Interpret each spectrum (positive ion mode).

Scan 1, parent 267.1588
vs, over 70% at m/z 249.1480 [C15H21O3+ (H2O lost)],267.1576 [precursor].
s, 30 to 70% at m/z 193.0857 [C11H13O3+ (C4H10O lost)],232.1410,250.1515.
m, 10 to 30% at m/z 93.0698 [C7H9+ (C8H14O4 lost)],95.0854 [C7H11+ (C8H12O4 lost)],97.0646 [C6H9O+ (C9H14O3 lost)],99.0438 [C5H7O2+ (C10H16O2 lost)],105.0697 [C8H9+ (C7H14O4 lost)],107.0854 [C8H11+ (C7H12O4 lost)],109.0648 [C7H9O+ (C8H14O3 lost)],109.1010 [C8H13+ (C7H10O4 lost)],119.0854 [C9H11+ (C6H12O4 lost)],121.1009 [C9H13+ (C6H10O4 lost)],123.0804 [C8H11O+ (C7H12O3 lost)],133.1008 [C10H13+ (C5H10O4 lost)],135.0799 [C9H11O+ (C6H12O3 lost)],135.1165 [C10H15+ (C5H8O4 lost)],137.0960 [C9H13O+ (C6H10O3 lost)],145.1011,147.0801 [C10H11O+ (C5H12O3 lost)],147.1166 [C11H15+ (C4H8O4 lost)],149.0961 [C10H13O+ (C5H10O3 lost)],151.0752 [C9H11O2+ (C6H12O2 lost)],161.0963 [C11H13O+ (C4H10O3 lost)],161.1319 [C12H17+ (C3H6O4 lost)],165.0909 [C10H13O2+ (C5H10O2 lost)],175.1114 [C12H15O+ (C3H8O3 lost)],176.1149,189.1271 [C13H17O+ (C2H6O3 lost)],203.1426 [C14H19O+ (CH2O2 + H2O lost)],204.1461,207.1370 [C13H19O2+ (C2H4O2 lost)],221.1536 [C14H21O2+ (CH2O2 lost)],231.1378 [C15H19O2+ (2 H2O lost)].
Interpretation: C15H23O4+; most likely C15H22O4 as [M+H]+. No structure assigned. RT = 7.0 min

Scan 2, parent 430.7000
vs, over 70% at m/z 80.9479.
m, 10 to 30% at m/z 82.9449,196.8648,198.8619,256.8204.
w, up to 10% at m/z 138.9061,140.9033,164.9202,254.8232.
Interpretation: Reads as inorganic or metal-containing ion. RT = 0.7 min

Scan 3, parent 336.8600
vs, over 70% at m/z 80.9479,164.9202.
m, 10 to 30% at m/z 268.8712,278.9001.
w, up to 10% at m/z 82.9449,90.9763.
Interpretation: Reads as inorganic or metal-containing ion. RT = 0.8 min

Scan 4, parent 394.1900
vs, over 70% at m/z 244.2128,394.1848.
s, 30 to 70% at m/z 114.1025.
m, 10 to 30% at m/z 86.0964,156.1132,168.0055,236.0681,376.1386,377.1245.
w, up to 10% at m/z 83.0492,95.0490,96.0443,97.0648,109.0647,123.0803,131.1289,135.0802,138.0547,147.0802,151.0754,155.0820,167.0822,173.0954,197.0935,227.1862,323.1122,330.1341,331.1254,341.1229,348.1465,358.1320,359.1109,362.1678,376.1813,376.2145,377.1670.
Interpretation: By mass alone: 156.1132 C7H14N3O+, 151.0754 C9H11O2+, 135.0802 C9H11O+, 131.1289 C5H15N4+, 114.1025 C5H12N3+, 109.0647 C7H9O+, 95.0490 C6H7O+, 86.0964 C5H12N+, 83.0492 C5H7O+. Ranked ion formulas (unconfirmed): C18H28N5O3S+, score 0.09. RT = 3.2 min

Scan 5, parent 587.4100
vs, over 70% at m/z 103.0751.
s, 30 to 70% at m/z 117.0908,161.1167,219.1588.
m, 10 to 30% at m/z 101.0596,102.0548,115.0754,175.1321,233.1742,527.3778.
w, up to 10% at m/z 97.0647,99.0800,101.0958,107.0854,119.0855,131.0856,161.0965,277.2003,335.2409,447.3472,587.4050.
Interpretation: By mass alone: 161.1167 C8H17O3+, 117.0908 C6H13O2+, 115.0754 C6H11O2+, 103.0751 C5H11O2+, 102.0548 C4H8NO2+, 101.0596 C5H9O2+, 99.0800 C6H11O+, 97.0647 C6H9O+. RT = 7.9 min

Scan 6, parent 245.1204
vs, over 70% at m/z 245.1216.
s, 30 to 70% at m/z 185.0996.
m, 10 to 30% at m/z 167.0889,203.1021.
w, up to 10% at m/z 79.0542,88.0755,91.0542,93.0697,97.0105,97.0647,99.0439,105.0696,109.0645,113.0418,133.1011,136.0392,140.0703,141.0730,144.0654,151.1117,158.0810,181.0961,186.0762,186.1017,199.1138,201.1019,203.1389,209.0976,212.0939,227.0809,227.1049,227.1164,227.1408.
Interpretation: Precursor loses C2H4O2 to 185.0996. By mass alone: 93.0697 C7H9+. RT = 1.0 min

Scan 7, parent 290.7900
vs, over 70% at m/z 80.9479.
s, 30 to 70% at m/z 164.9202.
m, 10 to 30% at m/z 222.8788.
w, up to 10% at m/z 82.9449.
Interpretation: Reads as inorganic or metal-containing ion. RT = 0.7 min

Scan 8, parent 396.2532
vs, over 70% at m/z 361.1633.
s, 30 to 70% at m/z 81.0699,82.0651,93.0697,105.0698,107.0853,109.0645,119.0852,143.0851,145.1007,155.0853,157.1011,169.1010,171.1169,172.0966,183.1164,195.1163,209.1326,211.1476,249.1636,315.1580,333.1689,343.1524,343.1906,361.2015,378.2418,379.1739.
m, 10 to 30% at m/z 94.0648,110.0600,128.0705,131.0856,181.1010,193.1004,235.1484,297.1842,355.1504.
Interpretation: Precursor loses H2O to 378.2418. By mass alone: 172.0966 C8H14NO3+, 171.1169 C13H15+, 169.1010 C13H13+, 157.1011 C12H13+, 155.0853 C12H11+, 143.0851 C11H11+, 131.0856 C10H11+, 128.0705 C6H10NO2+, 119.0852 C9H11+, 110.0600 C6H8NO+, 109.0645 C7H9O+, 107.0853 C8H11+, 105.0698 C8H9+, 94.0648 C6H8N+, 93.0697 C7H9+, 82.0651 C5H8N+, 81.0699 C6H9+. RT = 7.3 min

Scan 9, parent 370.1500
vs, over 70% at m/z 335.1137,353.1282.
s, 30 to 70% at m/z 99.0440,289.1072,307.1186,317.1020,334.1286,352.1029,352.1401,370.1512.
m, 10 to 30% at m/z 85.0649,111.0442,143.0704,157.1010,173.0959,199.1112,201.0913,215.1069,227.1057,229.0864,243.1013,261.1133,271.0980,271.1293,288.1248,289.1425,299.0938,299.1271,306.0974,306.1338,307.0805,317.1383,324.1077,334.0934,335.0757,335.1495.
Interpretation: The ion is C17H24NO8+. RT = 2.7 min

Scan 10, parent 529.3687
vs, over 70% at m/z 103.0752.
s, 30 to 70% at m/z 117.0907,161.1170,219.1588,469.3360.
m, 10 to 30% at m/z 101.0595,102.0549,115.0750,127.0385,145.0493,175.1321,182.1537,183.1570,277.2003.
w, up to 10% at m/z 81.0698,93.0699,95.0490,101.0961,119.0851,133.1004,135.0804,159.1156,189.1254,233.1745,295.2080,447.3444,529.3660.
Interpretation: By mass alone: 161.1170 C8H17O3+, 145.0493 C6H9O4+, 127.0385 C6H7O3+, 117.0907 C6H13O2+, 115.0750 C6H11O2+, 103.0752 C5H11O2+, 102.0549 C4H8NO2+, 101.0595 C5H9O2+. RT = 7.2 min

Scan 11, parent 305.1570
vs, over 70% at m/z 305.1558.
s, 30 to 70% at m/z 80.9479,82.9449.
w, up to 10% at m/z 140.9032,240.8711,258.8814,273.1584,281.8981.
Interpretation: Ion formula probably C12H26NaO7+. This ion alone may not settle the call. RT = 0.7 min

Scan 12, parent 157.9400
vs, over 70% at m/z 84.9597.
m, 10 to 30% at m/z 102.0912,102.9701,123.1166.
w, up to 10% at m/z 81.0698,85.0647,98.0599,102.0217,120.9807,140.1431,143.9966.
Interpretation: No annotation. RT = 0.7 min

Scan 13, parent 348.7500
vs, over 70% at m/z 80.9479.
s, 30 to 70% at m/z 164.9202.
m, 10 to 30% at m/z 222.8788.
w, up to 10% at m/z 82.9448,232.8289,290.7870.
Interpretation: Reads as inorganic or metal-containing ion. RT = 0.7 min

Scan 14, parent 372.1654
vs, over 70% at m/z 319.1172 [C17H19O6+ (2 H2O + NH3 lost)],337.0915,337.1283 [C17H21O7+ (H2O + NH3 lost)].
s, 30 to 70% at m/z 103.0390 [C4H7O3+],273.0755 [C15H13O5+ (C2H13NO3 lost)],273.1120 [C16H17O4+ (CH9NO4 lost)],291.0858 [C15H15O6+ (C2H11NO2 lost)],291.1223 [C16H19O5+ (CH7NO3 lost)],301.1065 [C17H17O5+ (H9NO3 lost)],309.0966 [C15H17O7+ (C2H9NO lost)],319.0808,354.1138,355.1025,355.1404.
m, 10 to 30% at m/z 172.0967 [C8H14NO3+],185.0957 [C13H13O+ (C4H13NO7 lost)],189.0900 [C12H13O2+ (C5H13NO6 lost)],201.0909 [C13H13O2+ (C4H13NO6 lost)],203.0699 [C12H11O3+ (C5H15NO5 lost)],217.0862,227.1071 [C15H15O2+ (C2H11NO6 lost)],229.0859 [C14H13O3+ (C3H13NO5 lost)],229.1223 [C15H17O2+ (C2H9NO6 lost)],231.1006 [C14H15O3+ (C3H11NO5 lost)],245.0793,245.1172 [C15H17O3+ (C2H9NO5 lost)],247.0952 [C14H15O4+ (C3H11NO4 lost)],255.1018 [C16H15O3+ (CH11NO5 lost)],263.0906 [C14H15O5+ (C3H11NO3 lost)],277.1074 [C15H17O5+ (C2H9NO3 lost)],301.0702,308.1129 [C15H18NO6+ (C2H8O2 lost)],309.1335 [C16H21O6+ (CH5NO2 lost)],319.1531,336.1080,354.1599.
Interpretation: The ion is C17H26NO8+. RT = 2.7 min

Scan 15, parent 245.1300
vs, over 70% at m/z 245.1271 [precursor].
m, 10 to 30% at m/z 143.0854 [C11H11+ (C3H6N2O2 lost)],157.1011 [C12H13+ (C2H4N2O2 lost)],185.1318,199.1115,203.1174 [C12H15N2O+ (C2H2O lost)],227.1056,227.1418.
w, up to 10% at m/z 81.0699 [C6H9+ (C8H8N2O2 lost)],93.0695 [C7H9+ (C7H8N2O2 lost)],95.0853 [C7H11+ (C7H6N2O2 lost)],105.0697 [C8H9+ (C6H8N2O2 lost)],107.0854 [C8H11+ (C6H6N2O2 lost)],109.0647 [C7H9O+ (C7H8N2O lost)],119.0854 [C9H11+ (C5H6N2O2 lost)],121.1010 [C9H13+ (C5H4N2O2 lost)],131.0853 [C10H11+ (C4H6N2O2 lost)],133.1008 [C10H13+ (C4H4N2O2 lost)],145.1010,147.0799 [C10H11O+ (C4H6N2O lost)],159.1163 [C12H15+ (C2H2N2O2 lost)],161.0960 [C11H13O+ (C3H4N2O lost)],171.0800 [C12H11O+ (C2H6N2O lost)],171.1170 [C13H15+ (CH2N2O2 lost)],173.0954 [C12H13O+ (C2H4N2O lost)],183.1163,185.0956 [C13H13O+ (CH4N2O lost)],187.1115 [C13H15O+ (CH2N2O lost)],189.0908 [C12H13O2+ (C2H4N2 lost)],199.1478,203.1422,209.0958,209.1328,217.1214,227.0701,227.1817.
Interpretation: Ion formula probably C14H17N2O2+. RT = 7.4 min
